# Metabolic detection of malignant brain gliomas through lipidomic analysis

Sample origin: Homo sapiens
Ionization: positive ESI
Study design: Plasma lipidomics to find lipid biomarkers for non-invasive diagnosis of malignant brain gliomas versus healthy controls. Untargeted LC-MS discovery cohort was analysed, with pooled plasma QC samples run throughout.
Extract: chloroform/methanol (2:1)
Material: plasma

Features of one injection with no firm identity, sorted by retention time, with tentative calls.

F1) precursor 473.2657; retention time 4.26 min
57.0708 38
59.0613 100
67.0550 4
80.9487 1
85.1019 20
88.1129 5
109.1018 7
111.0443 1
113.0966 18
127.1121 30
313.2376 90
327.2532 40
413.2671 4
Fragments with one fitting formula: 109.1018 C8H13+, 88.1129 C5H14N+, 85.1019 C6H13+, 59.0613 C2H7N2+, 57.0708 C4H9+. Formula candidates: C26H37N2O6+ 0.20.

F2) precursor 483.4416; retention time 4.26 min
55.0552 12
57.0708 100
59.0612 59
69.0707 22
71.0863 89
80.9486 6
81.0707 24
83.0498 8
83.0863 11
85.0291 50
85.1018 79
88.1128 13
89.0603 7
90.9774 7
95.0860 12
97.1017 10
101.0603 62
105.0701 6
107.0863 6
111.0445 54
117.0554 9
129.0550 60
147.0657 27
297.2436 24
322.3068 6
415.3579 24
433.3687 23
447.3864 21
Tentative composition C30H59O4+. Confidence 0.59.
Chance of each structure for C30H58O4 [M+H]+: bis(10-methylundecyl) hexanedioate, CC(C)CCCCCCCCCOC(=O)CCCCC(=O)OCCCCCCCCCC(C)C (0.11); didodecyl hexanedioate, CCCCCCCCCCCCOC(=O)CCCCC(=O)OCCCCCCCCCCCC (0.04); other (0.85)
Peak formulas, by exact mass: 55.0552 C4H7+; 57.0708 C4H9+; 69.0707 C5H9+; 71.0863 C5H11+; 81.0707 C6H9+; 83.0498 C5H7O+; 83.0863 C6H11+; 85.0291 C4H5O2+; 85.1018 C6H13+; 95.0860 C7H11+; 97.1017 C7H13+; 101.0603 C5H9O2+; 105.0701 C8H9+; 107.0863 C8H11+; 111.0445 C6H7O2+; 117.0554 C5H9O3+; 129.0550 C6H9O3+; 147.0657 C6H11O4+; 297.2436 C18H33O3+

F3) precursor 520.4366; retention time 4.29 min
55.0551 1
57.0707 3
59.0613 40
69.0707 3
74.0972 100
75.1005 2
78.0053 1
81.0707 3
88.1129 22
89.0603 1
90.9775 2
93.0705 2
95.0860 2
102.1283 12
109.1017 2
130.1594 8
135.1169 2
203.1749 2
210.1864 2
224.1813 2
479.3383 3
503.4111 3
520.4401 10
Fragments with one fitting formula: 130.1594 C8H20N+, 102.1283 C6H16N+, 88.1129 C5H14N+, 74.0972 C4H12N+, 59.0613 C2H7N2+. Formula candidates: C28H54N7O2+ 0.10.

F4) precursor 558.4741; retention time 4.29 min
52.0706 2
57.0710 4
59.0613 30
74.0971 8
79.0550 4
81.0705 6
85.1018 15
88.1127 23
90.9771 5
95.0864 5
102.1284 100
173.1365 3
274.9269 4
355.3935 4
Fragments with one fitting formula: 102.1284 C6H16N+, 88.1127 C5H14N+, 85.1018 C6H13+, 81.0705 C6H9+, 74.0971 C4H12N+, 59.0613 C2H7N2+.

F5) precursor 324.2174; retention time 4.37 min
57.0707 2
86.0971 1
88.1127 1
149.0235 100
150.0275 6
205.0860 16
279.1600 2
[M+NH4]+ of C18H26O4; a weak lead is 2-O-(3-methylbutyl) 1-O-pentyl benzene-1,2-dicarboxylate, CCCCCOC(=O)c1ccccc1C(=O)OCCC(C)C or something close to it. Confidence 0.51.
Peak formulas, by exact mass: 149.0235 C8H5O3+

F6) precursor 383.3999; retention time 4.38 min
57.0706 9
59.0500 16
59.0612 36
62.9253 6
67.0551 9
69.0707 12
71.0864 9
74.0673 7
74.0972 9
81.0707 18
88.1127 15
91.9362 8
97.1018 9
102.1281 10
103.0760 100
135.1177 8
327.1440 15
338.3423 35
Neutral losses: C2H7N to 338.3423. Fragments with one fitting formula: 135.1177 C10H15+, 103.0760 C5H11O2+, 102.1281 C6H16N+, 97.1018 C7H13+, 88.1127 C5H14N+, 81.0707 C6H9+, 74.0972 C4H12N+, 71.0864 C5H11+, 69.0707 C5H9+, 67.0551 C5H7+, 59.0612 C2H7N2+, 59.0500 C3H7O+, 57.0706 C4H9+.

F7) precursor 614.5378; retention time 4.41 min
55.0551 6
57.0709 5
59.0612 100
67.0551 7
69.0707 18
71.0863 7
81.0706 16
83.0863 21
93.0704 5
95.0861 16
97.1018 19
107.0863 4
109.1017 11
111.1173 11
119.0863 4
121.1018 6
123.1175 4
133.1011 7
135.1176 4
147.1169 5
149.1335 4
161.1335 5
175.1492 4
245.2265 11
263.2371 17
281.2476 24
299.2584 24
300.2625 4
Tentative composition C36H72NO6+. Confidence 0.62.
Peak formulas, by exact mass: 55.0551 C4H7+; 57.0709 C4H9+; 67.0551 C5H7+; 69.0707 C5H9+; 71.0863 C5H11+; 81.0706 C6H9+; 83.0863 C6H11+; 93.0704 C7H9+; 95.0861 C7H11+; 97.1018 C7H13+; 107.0863 C8H11+; 109.1017 C8H13+; 111.1173 C8H15+; 119.0863 C9H11+; 121.1018 C9H13+; 123.1175 C9H15+; 133.1011 C10H13+; 135.1176 C10H15+; 147.1169 C11H15+; 149.1335 C11H17+; 161.1335 C12H17+; 245.2265 C18H29+; 263.2371 C18H31O+; 281.2476 C18H33O2+; 299.2584 C18H35O3+

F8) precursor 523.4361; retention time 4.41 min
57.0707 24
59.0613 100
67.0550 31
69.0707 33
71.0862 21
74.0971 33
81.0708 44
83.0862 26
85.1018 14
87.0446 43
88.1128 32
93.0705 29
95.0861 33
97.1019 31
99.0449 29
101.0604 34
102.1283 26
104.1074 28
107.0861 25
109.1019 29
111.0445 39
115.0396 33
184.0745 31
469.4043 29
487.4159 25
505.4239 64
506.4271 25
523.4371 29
Neutral losses: 2 H2O to 487.4159, 3 H2O to 469.4043. Fragments with one fitting formula: 115.0396 C5H7O3+, 109.1019 C8H13+, 107.0861 C8H11+, 104.1074 C5H14NO+, 102.1283 C6H16N+, 101.0604 C5H9O2+, 99.0449 C5H7O2+, 97.1019 C7H13+, 95.0861 C7H11+, 93.0705 C7H9+, 88.1128 C5H14N+, 87.0446 C4H7O2+, 85.1018 C6H13+, 83.0862 C6H11+, 81.0708 C6H9+, 74.0971 C4H12N+, 71.0862 C5H11+, 69.0707 C5H9+, 67.0550 C5H7+, 59.0613 C2H7N2+, 57.0707 C4H9+. Commonly read as 104.1074 (choline), though other structures fit.
